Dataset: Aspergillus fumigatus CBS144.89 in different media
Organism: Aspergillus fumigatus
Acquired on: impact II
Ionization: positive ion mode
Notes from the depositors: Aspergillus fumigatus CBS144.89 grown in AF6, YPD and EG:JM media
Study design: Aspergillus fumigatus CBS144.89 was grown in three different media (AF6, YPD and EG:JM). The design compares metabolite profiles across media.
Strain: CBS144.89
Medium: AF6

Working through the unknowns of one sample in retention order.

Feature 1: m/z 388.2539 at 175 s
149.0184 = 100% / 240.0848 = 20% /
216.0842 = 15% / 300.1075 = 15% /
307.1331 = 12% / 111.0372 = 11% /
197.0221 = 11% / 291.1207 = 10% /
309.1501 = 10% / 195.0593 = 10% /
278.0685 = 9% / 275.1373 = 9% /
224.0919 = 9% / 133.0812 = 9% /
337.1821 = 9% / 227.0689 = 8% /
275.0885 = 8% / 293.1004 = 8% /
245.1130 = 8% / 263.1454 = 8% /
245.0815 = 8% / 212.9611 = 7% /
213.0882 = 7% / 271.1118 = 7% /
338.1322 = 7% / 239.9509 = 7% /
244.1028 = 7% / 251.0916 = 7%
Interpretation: Ion formula probably C16H38NO9+. A better scan would help confirm this. Some main peaks are unassigned, so the spectrum may be mixed.

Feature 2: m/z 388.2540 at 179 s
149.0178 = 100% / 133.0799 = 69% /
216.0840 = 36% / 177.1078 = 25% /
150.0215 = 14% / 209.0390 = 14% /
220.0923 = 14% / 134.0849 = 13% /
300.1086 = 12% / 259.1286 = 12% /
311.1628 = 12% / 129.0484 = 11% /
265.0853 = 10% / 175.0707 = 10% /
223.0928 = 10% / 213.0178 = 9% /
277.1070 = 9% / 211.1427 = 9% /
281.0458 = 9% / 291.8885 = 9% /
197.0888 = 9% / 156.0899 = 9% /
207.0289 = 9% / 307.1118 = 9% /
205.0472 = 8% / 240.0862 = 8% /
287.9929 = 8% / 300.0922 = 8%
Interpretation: Ion formula probably C16H38NO9+. A better scan would help confirm this. Some main peaks are unassigned, so the spectrum may be mixed.

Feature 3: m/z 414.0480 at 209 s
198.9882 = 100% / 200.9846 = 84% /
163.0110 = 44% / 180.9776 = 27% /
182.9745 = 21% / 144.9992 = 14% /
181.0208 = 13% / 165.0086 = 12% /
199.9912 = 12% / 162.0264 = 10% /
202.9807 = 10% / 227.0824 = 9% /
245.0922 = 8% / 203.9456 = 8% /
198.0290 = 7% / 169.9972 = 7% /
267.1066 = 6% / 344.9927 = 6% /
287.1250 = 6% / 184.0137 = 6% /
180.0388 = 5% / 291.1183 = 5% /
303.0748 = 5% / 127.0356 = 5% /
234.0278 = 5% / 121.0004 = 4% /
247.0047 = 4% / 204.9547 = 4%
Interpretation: Ion formula probably C12H23Cl3NO8+.

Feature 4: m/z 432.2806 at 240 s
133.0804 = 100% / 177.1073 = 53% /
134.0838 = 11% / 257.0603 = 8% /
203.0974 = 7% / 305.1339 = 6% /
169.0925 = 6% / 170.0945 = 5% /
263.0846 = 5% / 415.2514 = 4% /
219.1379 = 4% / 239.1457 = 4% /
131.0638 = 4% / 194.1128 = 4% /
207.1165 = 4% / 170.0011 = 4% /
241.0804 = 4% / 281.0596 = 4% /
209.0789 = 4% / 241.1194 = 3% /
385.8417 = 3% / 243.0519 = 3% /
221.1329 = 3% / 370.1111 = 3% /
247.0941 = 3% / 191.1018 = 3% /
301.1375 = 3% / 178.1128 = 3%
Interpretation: Composition C18H42NO10+; not identified further. A better scan would help confirm this. Some main peaks are unassigned, so the spectrum may be mixed.

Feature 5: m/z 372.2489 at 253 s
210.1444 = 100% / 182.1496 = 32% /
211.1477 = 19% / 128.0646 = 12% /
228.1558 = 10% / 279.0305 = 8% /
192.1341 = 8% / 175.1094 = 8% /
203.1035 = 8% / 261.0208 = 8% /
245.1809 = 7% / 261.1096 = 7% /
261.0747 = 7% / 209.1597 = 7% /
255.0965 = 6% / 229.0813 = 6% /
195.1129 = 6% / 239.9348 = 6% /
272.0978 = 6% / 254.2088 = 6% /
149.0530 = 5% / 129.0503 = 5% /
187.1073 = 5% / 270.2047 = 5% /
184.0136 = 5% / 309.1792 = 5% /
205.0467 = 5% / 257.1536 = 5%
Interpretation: Ion formula probably C18H34N3O5+.
Peak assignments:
- 257.1536: C17H21O2+
- 229.0813: C9H13N2O5+
- 210.1444: C7H20N3O4+
- 203.1035: C8H15N2O4+
- 195.1129: C10H15N2O2+
- 192.1341: C7H18N3O3+
- 187.1073: C8H15N2O3+

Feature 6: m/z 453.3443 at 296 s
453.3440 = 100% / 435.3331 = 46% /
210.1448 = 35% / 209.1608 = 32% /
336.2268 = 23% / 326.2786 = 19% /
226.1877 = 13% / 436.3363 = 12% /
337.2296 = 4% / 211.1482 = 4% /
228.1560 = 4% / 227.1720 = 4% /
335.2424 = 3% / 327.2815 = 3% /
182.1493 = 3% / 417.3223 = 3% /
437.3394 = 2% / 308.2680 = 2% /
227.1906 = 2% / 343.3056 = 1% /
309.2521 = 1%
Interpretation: [M+H]+ of C24H44N4O4; best candidate, uncertain: O=C1CCCCC(=O)NCCCCCCNC(=O)CCCCC(=O)NCCCCCCN1.
Peak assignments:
- 453.3440: C24H45N4O4+ precursor
- 435.3331: C24H43N4O3+ (loss of H2O)
- 417.3223: C24H41N4O2+ (loss of 2 H2O)
- 210.1448: C7H20N3O4+
- 209.1608: C7H21N4O3+
Structure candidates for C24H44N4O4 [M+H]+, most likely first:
- O=C1CCCCC(=O)NCCCCCCNC(=O)CCCCC(=O)NCCCCCCN1 (63%)
- O=C1CCCCCNC(=O)CCCCCNC(=O)CCCCCNC(=O)CCCCCN1 (8%)
- none of these (29%)

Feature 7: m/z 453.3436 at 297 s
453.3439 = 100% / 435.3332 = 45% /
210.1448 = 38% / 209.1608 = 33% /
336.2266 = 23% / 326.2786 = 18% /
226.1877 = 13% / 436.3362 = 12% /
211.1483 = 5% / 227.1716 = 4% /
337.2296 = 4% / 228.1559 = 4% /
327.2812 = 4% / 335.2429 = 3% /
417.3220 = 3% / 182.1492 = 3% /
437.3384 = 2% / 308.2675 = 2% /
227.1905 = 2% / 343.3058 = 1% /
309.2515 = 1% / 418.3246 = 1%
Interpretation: [M+H]+ of C24H44N4O4; best candidate, uncertain: O=C1CCCCC(=O)NCCCCCCNC(=O)CCCCC(=O)NCCCCCCN1.
Peak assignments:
- 453.3439: C24H45N4O4+ precursor
- 435.3332: C24H43N4O3+ (loss of H2O)
- 417.3220: C24H41N4O2+ (loss of 2 H2O)
- 210.1448: C7H20N3O4+
- 209.1608: C7H21N4O3+
Structure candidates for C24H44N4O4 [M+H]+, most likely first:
- O=C1CCCCC(=O)NCCCCCCNC(=O)CCCCC(=O)NCCCCCCN1 (63%)
- O=C1CCCCCNC(=O)CCCCCNC(=O)CCCCCNC(=O)CCCCCN1 (8%)
- none of these (29%)

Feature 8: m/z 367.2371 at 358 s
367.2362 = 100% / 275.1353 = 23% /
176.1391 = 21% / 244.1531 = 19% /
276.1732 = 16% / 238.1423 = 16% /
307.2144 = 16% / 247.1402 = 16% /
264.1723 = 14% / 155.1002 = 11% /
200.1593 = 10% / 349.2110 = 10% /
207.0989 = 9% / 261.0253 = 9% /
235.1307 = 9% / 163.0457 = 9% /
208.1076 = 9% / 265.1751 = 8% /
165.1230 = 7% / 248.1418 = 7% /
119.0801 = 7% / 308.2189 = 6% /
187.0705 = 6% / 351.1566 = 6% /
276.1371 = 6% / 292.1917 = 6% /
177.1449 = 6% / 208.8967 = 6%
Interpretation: Ion formula probably C23H31N2O2+. A better scan would help confirm this.

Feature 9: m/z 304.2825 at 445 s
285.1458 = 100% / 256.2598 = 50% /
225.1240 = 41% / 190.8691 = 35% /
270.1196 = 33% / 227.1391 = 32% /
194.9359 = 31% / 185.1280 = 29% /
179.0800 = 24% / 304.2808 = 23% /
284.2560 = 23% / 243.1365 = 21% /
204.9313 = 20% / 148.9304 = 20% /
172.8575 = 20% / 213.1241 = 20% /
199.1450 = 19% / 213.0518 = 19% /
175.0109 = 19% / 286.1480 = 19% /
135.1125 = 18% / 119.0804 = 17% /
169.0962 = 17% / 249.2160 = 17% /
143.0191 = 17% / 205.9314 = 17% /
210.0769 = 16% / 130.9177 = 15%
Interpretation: Ion formula probably C17H38NO3+. A better scan would help confirm this. Some main peaks are unassigned, so the spectrum may be mixed.

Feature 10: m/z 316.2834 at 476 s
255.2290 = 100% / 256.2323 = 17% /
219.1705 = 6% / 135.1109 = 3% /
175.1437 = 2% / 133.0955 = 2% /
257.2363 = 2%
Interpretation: Ion formula probably C18H38NO3+. Some main peaks are unassigned, so the spectrum may be mixed.

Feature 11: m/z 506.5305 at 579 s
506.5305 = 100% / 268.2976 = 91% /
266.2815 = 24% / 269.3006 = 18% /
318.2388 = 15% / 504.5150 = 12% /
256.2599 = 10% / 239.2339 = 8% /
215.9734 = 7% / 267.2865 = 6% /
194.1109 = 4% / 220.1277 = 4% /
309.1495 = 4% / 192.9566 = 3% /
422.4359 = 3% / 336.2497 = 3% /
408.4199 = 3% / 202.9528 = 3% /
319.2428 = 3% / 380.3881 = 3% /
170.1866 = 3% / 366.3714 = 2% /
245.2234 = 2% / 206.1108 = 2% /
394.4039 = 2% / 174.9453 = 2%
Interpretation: Ion formula probably C34H68NO+.

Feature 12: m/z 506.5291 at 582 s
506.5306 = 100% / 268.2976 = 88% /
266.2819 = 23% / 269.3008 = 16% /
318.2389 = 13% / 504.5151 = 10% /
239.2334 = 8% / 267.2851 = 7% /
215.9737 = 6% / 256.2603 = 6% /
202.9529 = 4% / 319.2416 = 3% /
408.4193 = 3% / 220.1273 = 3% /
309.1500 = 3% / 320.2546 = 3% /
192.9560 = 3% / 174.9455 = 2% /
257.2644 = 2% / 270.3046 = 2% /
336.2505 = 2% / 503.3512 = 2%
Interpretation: Ion formula probably C34H68NO+.

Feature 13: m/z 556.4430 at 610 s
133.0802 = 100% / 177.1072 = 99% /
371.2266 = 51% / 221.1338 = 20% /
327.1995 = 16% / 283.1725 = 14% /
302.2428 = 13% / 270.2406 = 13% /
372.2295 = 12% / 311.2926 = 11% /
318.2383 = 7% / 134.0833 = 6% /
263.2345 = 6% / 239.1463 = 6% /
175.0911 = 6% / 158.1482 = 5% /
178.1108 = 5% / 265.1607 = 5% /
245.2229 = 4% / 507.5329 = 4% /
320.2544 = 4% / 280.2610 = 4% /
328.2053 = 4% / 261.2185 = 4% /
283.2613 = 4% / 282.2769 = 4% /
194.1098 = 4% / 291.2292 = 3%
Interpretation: Ion formula probably C28H62NO9+. A better scan would help confirm this. Some main peaks are unassigned, so the spectrum may be mixed.

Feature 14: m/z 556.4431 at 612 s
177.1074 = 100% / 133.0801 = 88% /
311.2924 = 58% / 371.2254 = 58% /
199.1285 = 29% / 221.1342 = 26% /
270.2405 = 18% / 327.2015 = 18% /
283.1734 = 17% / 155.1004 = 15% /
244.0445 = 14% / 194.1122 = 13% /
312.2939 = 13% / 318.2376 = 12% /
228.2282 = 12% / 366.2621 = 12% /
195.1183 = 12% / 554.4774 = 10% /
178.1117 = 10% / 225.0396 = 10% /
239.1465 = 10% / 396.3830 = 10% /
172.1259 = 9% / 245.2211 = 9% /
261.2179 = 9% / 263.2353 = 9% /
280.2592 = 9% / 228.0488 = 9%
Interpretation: Ion formula probably C28H62NO9+. Some main peaks are unassigned, so the spectrum may be mixed.

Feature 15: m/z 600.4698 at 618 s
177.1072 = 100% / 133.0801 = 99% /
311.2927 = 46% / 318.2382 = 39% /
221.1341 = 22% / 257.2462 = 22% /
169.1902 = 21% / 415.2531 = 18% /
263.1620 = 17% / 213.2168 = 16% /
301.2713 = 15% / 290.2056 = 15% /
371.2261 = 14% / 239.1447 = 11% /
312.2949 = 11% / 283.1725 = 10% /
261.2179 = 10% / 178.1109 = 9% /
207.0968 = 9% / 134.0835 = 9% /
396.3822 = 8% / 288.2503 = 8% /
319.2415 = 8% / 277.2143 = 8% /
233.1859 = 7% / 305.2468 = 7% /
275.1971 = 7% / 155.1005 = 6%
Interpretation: Ion formula probably C30H66NO10+. Some main peaks are unassigned, so the spectrum may be mixed.

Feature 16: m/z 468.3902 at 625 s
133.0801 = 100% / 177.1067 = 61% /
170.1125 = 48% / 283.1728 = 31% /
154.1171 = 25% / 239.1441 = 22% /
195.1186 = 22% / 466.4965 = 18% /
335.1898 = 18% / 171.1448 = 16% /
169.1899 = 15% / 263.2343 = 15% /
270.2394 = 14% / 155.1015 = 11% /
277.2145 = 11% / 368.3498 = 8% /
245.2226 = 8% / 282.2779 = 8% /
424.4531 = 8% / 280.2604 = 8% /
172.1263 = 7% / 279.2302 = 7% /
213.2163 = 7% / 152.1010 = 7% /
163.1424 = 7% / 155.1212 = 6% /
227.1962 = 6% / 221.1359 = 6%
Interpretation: Ion formula probably C24H54NO7+. A better scan would help confirm this. Some main peaks are unassigned, so the spectrum may be mixed.

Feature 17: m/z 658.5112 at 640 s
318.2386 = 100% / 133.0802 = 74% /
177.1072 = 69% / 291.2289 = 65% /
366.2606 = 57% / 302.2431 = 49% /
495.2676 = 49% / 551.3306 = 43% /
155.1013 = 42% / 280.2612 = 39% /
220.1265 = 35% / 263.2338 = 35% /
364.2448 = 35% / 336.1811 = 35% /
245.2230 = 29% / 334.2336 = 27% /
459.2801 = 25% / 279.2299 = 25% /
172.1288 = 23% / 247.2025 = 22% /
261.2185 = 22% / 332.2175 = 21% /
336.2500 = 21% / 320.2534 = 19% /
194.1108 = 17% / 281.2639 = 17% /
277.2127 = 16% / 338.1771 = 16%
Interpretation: Ion formula probably C33H72NO11+. The call may need more than this one scan. Some main peaks are unassigned, so the spectrum may be mixed.

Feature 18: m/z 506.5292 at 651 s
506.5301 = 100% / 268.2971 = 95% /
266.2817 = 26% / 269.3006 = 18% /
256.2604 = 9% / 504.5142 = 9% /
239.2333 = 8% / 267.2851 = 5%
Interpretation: Ion formula probably C34H68NO+.

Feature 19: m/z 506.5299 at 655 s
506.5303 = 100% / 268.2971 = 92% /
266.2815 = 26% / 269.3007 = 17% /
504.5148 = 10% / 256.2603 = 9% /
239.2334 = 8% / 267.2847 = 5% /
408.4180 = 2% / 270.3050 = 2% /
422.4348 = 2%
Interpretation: Ion formula probably C34H68NO+. Some main peaks are unassigned, so the spectrum may be mixed.
